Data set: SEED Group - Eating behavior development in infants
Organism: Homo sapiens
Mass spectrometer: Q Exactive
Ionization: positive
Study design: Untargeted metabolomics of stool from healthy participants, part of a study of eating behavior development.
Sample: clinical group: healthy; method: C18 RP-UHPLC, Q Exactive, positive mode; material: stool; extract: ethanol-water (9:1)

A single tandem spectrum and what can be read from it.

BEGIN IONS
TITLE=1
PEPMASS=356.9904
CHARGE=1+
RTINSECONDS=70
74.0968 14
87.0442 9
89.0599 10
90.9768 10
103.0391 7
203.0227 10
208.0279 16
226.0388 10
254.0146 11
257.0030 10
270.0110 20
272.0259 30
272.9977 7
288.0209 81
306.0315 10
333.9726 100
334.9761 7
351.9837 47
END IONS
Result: Small ions: 103.0391 C4H7O3+, 89.0599 C4H9O2+, 87.0442 C4H7O2+, 74.0968 C4H12N+.
